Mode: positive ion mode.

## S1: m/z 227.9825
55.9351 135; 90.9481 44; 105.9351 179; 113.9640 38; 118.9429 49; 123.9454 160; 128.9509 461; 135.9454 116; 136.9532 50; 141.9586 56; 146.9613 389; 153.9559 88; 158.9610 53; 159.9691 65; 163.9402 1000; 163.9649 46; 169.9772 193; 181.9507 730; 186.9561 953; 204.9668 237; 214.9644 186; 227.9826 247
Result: Likely inorganic or metal-containing ion. Confidence 0.80. It comes off at 7.3 min.

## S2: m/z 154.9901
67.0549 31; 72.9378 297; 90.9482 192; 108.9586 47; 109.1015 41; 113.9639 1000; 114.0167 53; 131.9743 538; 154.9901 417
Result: Likely inorganic or metal-containing ion. Confidence 0.80. It comes off at 7.3 min.

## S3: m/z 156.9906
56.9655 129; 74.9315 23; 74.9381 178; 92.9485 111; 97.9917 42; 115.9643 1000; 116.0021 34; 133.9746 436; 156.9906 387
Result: Likely inorganic or metal-containing ion. Confidence 0.80. It comes off at 7.3 min.

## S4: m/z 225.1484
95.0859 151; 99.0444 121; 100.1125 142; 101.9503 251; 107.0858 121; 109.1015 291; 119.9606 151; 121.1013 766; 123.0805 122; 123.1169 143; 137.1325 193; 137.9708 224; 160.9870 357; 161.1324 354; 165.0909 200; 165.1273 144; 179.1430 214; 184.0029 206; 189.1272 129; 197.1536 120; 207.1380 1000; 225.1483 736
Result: Ion C13H21O3+, likely [M+H]+ of C13H20O3; structure open. Confidence 0.87. It comes off at 7.3 min.
Fragment ions: 225.1483: precursor | 207.1380: C13H19O2+ | 197.1536: C12H21O2+ | 189.1272: C13H17O+ | 179.1430: C12H19O+ | 165.1273: C11H17O+ | 165.0909: C10H13O2+ | 161.1324: C12H17+ | 137.1325: C10H17+ | 123.1169: C9H15+ | 123.0805: C8H11O+ | 121.1013: C9H13+ | 109.1015: C8H13+ | 107.0858: C8H11+ | 99.0444: C5H7O2+ | 95.0859: C7H11+

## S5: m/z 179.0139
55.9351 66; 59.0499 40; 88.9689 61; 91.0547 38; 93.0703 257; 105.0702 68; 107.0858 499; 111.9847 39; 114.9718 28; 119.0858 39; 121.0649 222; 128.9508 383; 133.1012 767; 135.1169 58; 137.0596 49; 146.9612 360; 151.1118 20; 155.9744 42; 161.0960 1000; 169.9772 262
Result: Likely inorganic or metal-containing ion. This scan alone may not settle the call. Confidence 0.78. It comes off at 7.3 min.

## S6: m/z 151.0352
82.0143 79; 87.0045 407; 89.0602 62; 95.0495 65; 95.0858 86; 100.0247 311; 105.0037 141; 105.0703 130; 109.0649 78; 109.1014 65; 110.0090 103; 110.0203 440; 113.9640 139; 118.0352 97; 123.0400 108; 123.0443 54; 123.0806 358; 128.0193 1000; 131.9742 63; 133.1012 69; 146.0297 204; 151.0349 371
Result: Neutral losses: CO to 123.0400. By mass alone: 95.0495 C6H7O+. It comes off at 7.3 min.

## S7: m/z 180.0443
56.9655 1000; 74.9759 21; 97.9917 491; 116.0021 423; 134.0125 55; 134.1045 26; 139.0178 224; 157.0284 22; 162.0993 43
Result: Reads as calcium adduct ion (CaC6H10N3O+). Confidence 0.90. It comes off at 7.3 min.

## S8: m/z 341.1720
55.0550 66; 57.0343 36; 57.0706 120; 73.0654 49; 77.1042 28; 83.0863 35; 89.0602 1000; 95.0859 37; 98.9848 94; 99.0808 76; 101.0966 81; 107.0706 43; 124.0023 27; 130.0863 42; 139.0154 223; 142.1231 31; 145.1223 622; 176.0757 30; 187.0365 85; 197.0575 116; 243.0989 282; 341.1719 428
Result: Tentative composition C14H30O7P+. Confidence 0.75. It comes off at 7.4 min.
Fragment ions: 341.1719: precursor | 243.0989: C8H20O6P+ | 197.0575: C6H14O5P+ | 187.0365: C4H12O6P+ | 145.1223: C8H17O2+ | 139.0154: C3H8O4P+ | 107.0706: C4H11O3+ | 101.0966: C6H13O+ | 99.0808: C6H11O+ | 98.9848: H4O4P+ | 89.0602: C4H9O2+ | 73.0654: C4H9O+ | 57.0706: C4H9+ | 55.0550: C4H7+

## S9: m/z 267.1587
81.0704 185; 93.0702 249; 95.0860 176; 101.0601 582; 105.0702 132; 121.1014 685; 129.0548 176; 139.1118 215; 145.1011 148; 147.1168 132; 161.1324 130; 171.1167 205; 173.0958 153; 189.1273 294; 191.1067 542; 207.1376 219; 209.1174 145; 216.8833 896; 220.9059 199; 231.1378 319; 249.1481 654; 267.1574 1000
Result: Neutral losses: H2O to 249.1481, 2 H2O to 231.1378, C2H4O2 to 207.1376, C6H10O4 to 121.1014. By mass alone: 161.1324 C12H17+, 147.1168 C11H15+, 145.1011 C11H13+, 139.1118 C9H15O+, 129.0548 C6H9O3+, 121.1014 C9H13+, 105.0702 C8H9+, 101.0601 C5H9O2+, 95.0860 C7H11+, 93.0702 C7H9+, 81.0704 C6H9+. It comes off at 7.4 min.

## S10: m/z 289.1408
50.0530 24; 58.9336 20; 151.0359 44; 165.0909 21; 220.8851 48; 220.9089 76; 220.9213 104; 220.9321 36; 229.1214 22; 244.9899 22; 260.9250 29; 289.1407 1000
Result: Composition C15H22NaO4+; not identified further. This ion alone may not settle the call. It comes off at 7.4 min.

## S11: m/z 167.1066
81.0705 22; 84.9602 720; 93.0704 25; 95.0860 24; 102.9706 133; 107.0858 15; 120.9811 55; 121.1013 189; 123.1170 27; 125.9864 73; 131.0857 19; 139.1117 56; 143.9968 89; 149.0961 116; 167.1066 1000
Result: Tentative composition C10H15O2+. It comes off at 7.4 min.

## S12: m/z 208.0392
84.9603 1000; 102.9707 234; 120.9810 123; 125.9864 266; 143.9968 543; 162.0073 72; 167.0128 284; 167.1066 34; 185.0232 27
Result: Reads as calcium adduct ion (CaC7H10N3O2+). Confidence 0.60. It comes off at 7.5 min.

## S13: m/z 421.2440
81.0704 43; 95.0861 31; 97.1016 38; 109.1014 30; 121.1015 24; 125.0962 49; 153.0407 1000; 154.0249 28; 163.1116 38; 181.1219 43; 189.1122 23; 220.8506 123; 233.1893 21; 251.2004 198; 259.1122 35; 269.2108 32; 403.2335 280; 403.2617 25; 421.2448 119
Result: Ion C21H33N4O5+, likely [M+H]+ of C21H32N4O5; structure open. Confidence 0.84. It comes off at 7.5 min.
Fragment ions: 421.2448: precursor | 403.2335: C21H31N4O4+ | 251.2004: C16H27O2+ | 181.1219: C11H17O2+ | 153.0407: C5H5N4O2+ | 125.0962: C8H13O+ | 81.0704: C6H9+

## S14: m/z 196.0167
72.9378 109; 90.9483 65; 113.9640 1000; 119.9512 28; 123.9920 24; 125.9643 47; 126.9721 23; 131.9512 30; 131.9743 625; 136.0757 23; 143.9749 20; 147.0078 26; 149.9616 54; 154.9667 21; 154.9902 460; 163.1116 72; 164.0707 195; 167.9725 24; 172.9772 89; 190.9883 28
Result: Likely inorganic or metal-containing ion. Confidence 0.80. It comes off at 7.5 min.

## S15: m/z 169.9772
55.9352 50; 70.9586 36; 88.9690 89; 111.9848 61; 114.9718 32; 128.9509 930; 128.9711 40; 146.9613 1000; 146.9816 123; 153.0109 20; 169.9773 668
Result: Likely inorganic or metal-containing ion. Confidence 0.80. It comes off at 7.5 min.

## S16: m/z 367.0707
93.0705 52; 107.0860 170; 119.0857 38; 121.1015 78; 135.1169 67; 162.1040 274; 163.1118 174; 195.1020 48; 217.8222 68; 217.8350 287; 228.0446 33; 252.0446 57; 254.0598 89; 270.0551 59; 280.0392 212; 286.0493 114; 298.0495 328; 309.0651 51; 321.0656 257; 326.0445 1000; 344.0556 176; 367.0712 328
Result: Reads as iron adduct ion (FeC15H21NO6+). Confidence 0.52. It comes off at 7.6 min.

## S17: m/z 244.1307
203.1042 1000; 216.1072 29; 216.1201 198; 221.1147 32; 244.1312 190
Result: Tentative composition C13H19NNaO2+. This ion alone may not settle the call. Confidence 0.85. It comes off at 7.6 min.
Fragment ions: 244.1312: precursor | 203.1042: C11H16NaO2+

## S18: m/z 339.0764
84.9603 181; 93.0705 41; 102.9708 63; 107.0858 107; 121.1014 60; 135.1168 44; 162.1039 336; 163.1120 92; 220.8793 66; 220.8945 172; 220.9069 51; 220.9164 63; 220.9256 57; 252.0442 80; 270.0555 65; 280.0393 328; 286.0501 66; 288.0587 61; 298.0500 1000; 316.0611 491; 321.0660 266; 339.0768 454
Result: Neutral losses: H2O to 321.0660. By mass alone: 163.1120 C11H15O+, 121.1014 C9H13+, 107.0858 C8H11+. It comes off at 7.6 min.

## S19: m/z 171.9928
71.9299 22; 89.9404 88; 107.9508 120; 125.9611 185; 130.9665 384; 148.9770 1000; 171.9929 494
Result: Likely inorganic or metal-containing ion. Confidence 0.80. It comes off at 7.6 min.

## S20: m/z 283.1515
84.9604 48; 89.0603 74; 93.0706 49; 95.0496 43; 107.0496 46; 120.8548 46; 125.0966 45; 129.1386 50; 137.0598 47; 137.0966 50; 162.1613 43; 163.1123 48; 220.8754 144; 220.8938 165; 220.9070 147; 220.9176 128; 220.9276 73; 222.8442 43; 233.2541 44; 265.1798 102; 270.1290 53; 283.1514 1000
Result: Tentative composition C13H24NaO5+. This ion alone may not settle the call. It comes off at 7.6 min.

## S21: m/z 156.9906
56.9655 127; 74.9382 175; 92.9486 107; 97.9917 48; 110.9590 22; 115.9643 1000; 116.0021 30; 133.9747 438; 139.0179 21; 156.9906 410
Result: Likely inorganic or metal-containing ion. Confidence 0.80. It comes off at 7.7 min.

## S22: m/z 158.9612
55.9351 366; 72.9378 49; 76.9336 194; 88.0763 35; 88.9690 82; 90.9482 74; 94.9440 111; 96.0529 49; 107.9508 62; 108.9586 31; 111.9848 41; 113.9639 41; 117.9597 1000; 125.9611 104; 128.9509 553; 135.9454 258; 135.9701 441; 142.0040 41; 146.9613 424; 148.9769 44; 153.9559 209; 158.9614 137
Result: Likely inorganic or metal-containing ion. Confidence 0.80. It comes off at 7.7 min.

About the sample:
Source given for the study: environmental samples
Study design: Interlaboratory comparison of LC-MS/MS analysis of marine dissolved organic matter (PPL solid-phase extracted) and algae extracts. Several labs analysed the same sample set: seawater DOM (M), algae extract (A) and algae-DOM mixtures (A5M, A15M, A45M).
Sample: method: laboratory 8; material: algae extract; extract: PPL solid-phase extraction
Study: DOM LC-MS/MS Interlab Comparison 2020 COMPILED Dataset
